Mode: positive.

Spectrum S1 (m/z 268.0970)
productMz:268.0969 | i:100 | id:C16H14NO3+ (precursor); productMz:212.1071 | i:18 | id:C14H14NO+; productMz:184.1121 | i:6 | id:C13H14N+; productMz:172.9771 | i:3; productMz:74.0970 | i:3; productMz:131.9505 | i:2; productMz:222.1439 | i:1; productMz:67.0222 | i:1; productMz:190.9896 | i:1; productMz:240.1031 | i:1 | id:C15H14NO2+
Which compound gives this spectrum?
Ion formula probably C16H14NO3+. A better scan would help confirm this. Confidence 0.88. It comes off at 601 s.
Structure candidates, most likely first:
Coumarin 343, O=C(O)c1cc2cc3c4c(c2oc1=O)CCCN4CCC3 as [M+H-H2O]+ 0.30
CCN1C(=Cc2c(O)c(=O)c2=O)C=Cc2ccccc21 as [M+H]+ 0.03
not listed 0.67

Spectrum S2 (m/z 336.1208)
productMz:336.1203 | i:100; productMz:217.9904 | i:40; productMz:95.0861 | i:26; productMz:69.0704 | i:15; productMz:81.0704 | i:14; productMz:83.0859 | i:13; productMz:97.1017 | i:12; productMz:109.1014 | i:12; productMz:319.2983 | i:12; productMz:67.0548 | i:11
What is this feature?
Unassigned. It comes off at 601 s.

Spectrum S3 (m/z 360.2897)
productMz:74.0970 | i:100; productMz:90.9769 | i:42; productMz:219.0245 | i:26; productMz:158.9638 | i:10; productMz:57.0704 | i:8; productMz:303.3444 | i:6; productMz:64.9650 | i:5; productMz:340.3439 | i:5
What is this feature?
Not annotated. It comes off at 604 s.

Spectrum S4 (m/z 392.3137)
productMz:392.3134 | i:100 | id:C22H43NNaO3+ (precursor); productMz:250.1774 | i:22; productMz:264.1931 | i:18 | id:C14H27NNaO2+; productMz:74.0969 | i:7 | id:C4H12N+; productMz:224.1035 | i:2; productMz:103.0481 | i:1; productMz:110.8621 | i:1
Annotation?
Composition C22H43NNaO3+; not identified further. Another ion of the same compound would help confirm this. Confidence 0.95. It comes off at 607 s.

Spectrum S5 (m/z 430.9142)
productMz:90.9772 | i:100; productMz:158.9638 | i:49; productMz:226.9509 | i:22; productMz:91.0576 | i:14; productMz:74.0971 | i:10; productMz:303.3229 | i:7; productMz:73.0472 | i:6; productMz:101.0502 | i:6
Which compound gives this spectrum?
Probably not a sample metabolite as such: salt cluster ion, C6H6O12Na7+. Confidence 0.84. It comes off at 614 s.

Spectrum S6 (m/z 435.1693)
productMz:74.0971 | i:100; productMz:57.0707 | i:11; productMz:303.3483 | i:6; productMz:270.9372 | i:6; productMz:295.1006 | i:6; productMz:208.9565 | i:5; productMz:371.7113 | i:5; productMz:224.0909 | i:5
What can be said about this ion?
Not annotated. It comes off at 621 s.

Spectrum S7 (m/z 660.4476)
productMz:74.0971 | i:100 | id:C4H12N+; productMz:216.9448 | i:12; productMz:57.0706 | i:11 | id:C4H9+; productMz:303.3392 | i:2; productMz:252.8776 | i:1; productMz:462.7495 | i:1; productMz:507.0787 | i:1; productMz:123.8670 | i:1; productMz:97.0007 | i:1
What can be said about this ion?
Ion formula probably C38H62NO8+. Confidence 0.54. It comes off at 624 s.

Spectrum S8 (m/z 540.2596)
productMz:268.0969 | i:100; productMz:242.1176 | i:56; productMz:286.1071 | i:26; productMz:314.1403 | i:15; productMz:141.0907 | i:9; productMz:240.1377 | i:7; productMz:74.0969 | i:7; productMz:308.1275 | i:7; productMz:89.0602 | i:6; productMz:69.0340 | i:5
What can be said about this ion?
Not annotated. It comes off at 625 s.

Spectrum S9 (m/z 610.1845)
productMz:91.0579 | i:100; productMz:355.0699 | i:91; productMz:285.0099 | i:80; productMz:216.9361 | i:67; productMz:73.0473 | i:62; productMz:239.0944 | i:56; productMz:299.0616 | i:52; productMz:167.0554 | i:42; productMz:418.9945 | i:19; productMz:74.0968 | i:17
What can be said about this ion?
Reads as siloxane background ion. Confidence 0.95. It comes off at 634 s.

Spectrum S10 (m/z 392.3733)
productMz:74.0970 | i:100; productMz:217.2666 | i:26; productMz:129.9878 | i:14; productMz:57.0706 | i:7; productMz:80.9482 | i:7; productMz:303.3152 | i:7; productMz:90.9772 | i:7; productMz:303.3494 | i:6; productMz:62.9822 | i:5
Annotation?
Unknown. It comes off at 637 s.

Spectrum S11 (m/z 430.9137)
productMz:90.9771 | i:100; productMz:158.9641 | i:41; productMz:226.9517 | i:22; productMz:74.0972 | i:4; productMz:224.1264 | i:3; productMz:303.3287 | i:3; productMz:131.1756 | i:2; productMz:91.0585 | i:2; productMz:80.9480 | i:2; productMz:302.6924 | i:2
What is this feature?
Probably not a sample metabolite as such: salt cluster ion, C6H6O12Na7+. Confidence 0.84. It comes off at 638 s.

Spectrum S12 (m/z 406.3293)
productMz:360.3239 | i:100 | id:C22H43NNaO+; productMz:74.0970 | i:79 | id:C4H12N+; productMz:406.3306 | i:46 | id:C23H45NNaO3+ (precursor); productMz:224.1473 | i:12; productMz:360.2765 | i:7; productMz:85.0542 | i:5
What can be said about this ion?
Ion formula probably C23H45NNaO3+. Confidence 0.54. It comes off at 666 s.
Structure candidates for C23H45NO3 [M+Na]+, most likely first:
Serinolamide A, CCCCCCCCCCCCCC=CCCC(=O)N(C)C(CO)COC 0.30
not listed 0.70

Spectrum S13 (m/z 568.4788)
productMz:89.0603 | i:100; productMz:133.0863 | i:37; productMz:57.0706 | i:35 | id:C4H9+; productMz:71.0863 | i:30 | id:C5H11+; productMz:217.1243 | i:29; productMz:85.1017 | i:23 | id:C6H13+; productMz:74.0970 | i:20; productMz:217.0986 | i:7; productMz:73.0655 | i:7 | id:C4H9O+; productMz:303.3242 | i:7
Best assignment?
Tentatively CCCCCCCCCCCCCCCCOCCOCCOCCOCCOCCOCCOCCO or a related isomer (C30H62O8, [M+NH4]+). Confidence 0.63. It comes off at 681 s.
Structure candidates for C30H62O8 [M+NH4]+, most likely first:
CCCCCCCCCCCCCCCCOCCOCCOCCOCCOCCOCCOCCO 0.63
not listed 0.37

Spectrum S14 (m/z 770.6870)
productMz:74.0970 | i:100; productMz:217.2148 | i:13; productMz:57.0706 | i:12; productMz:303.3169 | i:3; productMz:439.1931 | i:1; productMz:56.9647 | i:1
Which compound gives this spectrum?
Not annotated. It comes off at 684 s.

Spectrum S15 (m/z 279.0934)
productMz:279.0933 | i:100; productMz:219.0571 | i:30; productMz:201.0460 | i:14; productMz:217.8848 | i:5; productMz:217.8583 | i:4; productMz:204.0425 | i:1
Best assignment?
Ion formula probably C18H16OP+. A better scan would help confirm this. It comes off at 689 s.

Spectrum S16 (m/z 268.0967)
productMz:268.0967 | i:100 | id:C16H14NO3+ (precursor); productMz:212.1072 | i:19 | id:C14H14NO+; productMz:184.1124 | i:6 | id:C13H14N+; productMz:74.0969 | i:6; productMz:240.1013 | i:2; productMz:67.0223 | i:1; productMz:154.1516 | i:1; productMz:206.7761 | i:1; productMz:67.0719 | i:1
Identity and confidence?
Composition C16H14NO3+; not identified further. Confidence 1.00. It comes off at 691 s.
Structure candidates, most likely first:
Coumarin 343, O=C(O)c1cc2cc3c4c(c2oc1=O)CCCN4CCC3 as [M+H-H2O]+ 0.30
Cc1cc(=O)oc2c1c(=O)n1c3c(cccc23)CCC1 as [M+H]+ 0.04
not listed 0.66

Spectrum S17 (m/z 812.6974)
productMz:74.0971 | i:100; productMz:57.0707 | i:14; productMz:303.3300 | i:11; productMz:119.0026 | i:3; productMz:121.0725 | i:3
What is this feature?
Not annotated. It comes off at 695 s.

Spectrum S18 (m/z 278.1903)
productMz:278.1902 | i:100 | id:C20H24N+ (precursor); productMz:233.1321 | i:63; productMz:105.0703 | i:57 | id:C8H9+; productMz:91.0547 | i:55 | id:C7H7+; productMz:117.0702 | i:45 | id:C9H9+; productMz:191.0857 | i:28 | id:C15H11+; productMz:218.1085 | i:20; productMz:84.0811 | i:19 | id:C5H10N+; productMz:220.1092 | i:14; productMz:155.0854 | i:13 | id:C12H11+
Identity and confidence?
Composition C20H24N+; not identified further. Confidence 1.00. It comes off at 712 s.

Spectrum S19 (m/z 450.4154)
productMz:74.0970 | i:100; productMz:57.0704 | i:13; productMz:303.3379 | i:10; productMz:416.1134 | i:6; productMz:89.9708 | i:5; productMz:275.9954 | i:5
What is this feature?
No confident match or formula. It comes off at 742 s.

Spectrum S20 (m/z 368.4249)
productMz:368.4253 | i:100 | id:C25H54N+ (precursor); productMz:60.0813 | i:11 | id:C3H10N+; productMz:74.0970 | i:10 | id:C4H12N+; productMz:303.3175 | i:6; productMz:306.7307 | i:3; productMz:193.0945 | i:3; productMz:303.3524 | i:3; productMz:118.9818 | i:3
What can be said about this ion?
Ion formula probably C25H54N+. Confidence 0.74. It comes off at 760 s.
Structure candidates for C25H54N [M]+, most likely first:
docosyl(trimethyl)azanium, CCCCCCCCCCCCCCCCCCCCCC[N+](C)(C)C 0.20
docosan-3-yl(trimethyl)azanium, CCCCCCCCCCCCCCCCCCCC(CC)[N+](C)(C)C 0.03
not listed 0.77

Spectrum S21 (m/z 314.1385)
productMz:268.0968 | i:100 | id:C16H14NO3+; productMz:286.1078 | i:14 | id:C16H16NO4+; productMz:217.8753 | i:11; productMz:212.1065 | i:3; productMz:303.3324 | i:2; productMz:152.8963 | i:2; productMz:67.0224 | i:2; productMz:268.1220 | i:2; productMz:161.9788 | i:2; productMz:196.1290 | i:2
Best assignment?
[M+H]+ of C18H19NO4; best candidate, uncertain: 2-[4-(Diethylamino)-2-hydroxybenzoyl]benzoic acid, CCN(CC)c1ccc(C(=O)c2ccccc2C(=O)O)c(O)c1. The call may need more than this one scan. Confidence 0.53. It comes off at 776 s.
Structure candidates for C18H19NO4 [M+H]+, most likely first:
2-[4-(Diethylamino)-2-hydroxybenzoyl]benzoic acid, CCN(CC)c1ccc(C(=O)c2ccccc2C(=O)O)c(O)c1 0.53
not listed 0.47

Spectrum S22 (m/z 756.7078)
productMz:74.0970 | i:100 | id:C4H12N+; productMz:217.3446 | i:11; productMz:57.0706 | i:11 | id:C4H9+; productMz:303.3162 | i:2; productMz:94.2696 | i:1; productMz:61.6545 | i:1; productMz:106.1849 | i:1; productMz:122.6494 | i:1
Identity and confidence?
Ion formula probably C46H94NO6+. Confidence 0.72. It comes off at 777 s.

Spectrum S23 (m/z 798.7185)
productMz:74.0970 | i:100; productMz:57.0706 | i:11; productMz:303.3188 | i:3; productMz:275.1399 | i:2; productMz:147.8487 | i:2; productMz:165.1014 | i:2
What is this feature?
No annotation. It comes off at 783 s.

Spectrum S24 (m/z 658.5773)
productMz:74.0971 | i:100 | id:C4H12N+; productMz:89.0602 | i:13; productMz:57.0705 | i:12 | id:C4H9+; productMz:224.1417 | i:7; productMz:224.1633 | i:7; productMz:84.0783 | i:5; productMz:127.0787 | i:5; productMz:90.1138 | i:4; productMz:65.8839 | i:4
Which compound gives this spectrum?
Ion formula probably C42H76NO4+. Confidence 0.56. It comes off at 783 s.

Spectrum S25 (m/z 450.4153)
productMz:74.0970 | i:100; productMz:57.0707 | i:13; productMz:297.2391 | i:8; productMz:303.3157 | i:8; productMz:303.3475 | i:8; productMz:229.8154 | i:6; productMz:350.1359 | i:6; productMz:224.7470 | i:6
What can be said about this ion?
No confident match or formula. It comes off at 804 s.

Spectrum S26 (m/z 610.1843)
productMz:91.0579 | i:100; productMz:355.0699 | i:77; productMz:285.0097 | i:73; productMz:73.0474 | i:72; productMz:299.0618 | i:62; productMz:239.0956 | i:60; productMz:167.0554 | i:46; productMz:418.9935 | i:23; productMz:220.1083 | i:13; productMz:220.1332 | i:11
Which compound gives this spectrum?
Reads as siloxane background ion. Confidence 0.95. It comes off at 805 s.

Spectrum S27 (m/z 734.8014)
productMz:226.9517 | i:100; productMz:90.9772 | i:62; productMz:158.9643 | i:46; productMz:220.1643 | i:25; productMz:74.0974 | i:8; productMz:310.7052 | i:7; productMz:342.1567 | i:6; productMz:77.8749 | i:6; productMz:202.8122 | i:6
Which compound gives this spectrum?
Probably not a sample metabolite as such: salt cluster ion, C8H4O10Cl2F12Na6K+. Confidence 0.60. It comes off at 831 s.

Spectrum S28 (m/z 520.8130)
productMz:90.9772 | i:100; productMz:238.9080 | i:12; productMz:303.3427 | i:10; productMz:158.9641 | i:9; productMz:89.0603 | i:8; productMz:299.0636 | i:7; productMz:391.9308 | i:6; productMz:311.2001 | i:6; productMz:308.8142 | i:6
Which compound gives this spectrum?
Reads as inorganic or metal-containing ion. Confidence 0.65. It comes off at 838 s.

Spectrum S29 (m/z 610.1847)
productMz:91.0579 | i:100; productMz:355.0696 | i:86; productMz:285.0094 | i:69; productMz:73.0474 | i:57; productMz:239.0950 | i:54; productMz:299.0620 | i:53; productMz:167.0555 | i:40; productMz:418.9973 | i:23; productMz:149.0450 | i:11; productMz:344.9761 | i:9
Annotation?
Reads as siloxane background ion. Confidence 0.95. It comes off at 839 s.

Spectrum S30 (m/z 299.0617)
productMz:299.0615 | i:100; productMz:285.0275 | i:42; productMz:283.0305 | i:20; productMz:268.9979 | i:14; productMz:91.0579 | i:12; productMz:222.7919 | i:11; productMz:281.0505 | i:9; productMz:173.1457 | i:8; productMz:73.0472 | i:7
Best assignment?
Reads as metal adduct ion. Confidence 0.52. It comes off at 885 s.

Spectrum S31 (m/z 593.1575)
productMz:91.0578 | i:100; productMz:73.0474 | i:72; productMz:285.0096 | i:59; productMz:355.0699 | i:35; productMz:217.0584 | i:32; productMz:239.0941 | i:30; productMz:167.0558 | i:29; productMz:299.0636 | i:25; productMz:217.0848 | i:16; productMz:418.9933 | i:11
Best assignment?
Reads as siloxane background ion. Confidence 0.95. It comes off at 897 s.

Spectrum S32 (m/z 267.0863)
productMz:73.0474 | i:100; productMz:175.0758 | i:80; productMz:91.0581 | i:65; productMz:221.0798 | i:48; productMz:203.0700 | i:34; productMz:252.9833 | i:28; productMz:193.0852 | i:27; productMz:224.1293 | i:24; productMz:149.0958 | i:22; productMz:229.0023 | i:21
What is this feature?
Ion C13H15O6+, likely [M+H]+ of C13H14O6; structure open. It comes off at 899 s.

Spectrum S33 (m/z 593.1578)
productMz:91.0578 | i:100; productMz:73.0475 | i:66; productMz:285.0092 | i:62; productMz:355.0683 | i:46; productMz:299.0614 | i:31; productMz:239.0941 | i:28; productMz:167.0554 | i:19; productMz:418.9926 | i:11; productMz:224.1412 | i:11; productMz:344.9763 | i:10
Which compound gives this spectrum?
Reads as siloxane background ion. Confidence 0.95. It comes off at 942 s.

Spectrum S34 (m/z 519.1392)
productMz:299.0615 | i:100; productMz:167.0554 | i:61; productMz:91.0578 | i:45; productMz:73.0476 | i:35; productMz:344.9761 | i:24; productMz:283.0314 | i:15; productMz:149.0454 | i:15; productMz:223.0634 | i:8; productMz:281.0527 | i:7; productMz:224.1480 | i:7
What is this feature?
Reads as siloxane background ion. Confidence 0.95. It comes off at 947 s.

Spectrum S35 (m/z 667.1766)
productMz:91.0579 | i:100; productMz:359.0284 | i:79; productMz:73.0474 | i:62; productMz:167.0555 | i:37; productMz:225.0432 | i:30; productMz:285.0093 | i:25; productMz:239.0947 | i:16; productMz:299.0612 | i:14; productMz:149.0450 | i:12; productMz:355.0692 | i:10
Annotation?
Reads as siloxane background ion. Confidence 0.95. It comes off at 956 s.

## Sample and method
MS platform: Q Exactive
Study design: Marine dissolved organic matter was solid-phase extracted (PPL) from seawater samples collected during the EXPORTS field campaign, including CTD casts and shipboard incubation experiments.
Run type: pooled QC
Method: LC-MS/MS positive mode, Q Exactive
Data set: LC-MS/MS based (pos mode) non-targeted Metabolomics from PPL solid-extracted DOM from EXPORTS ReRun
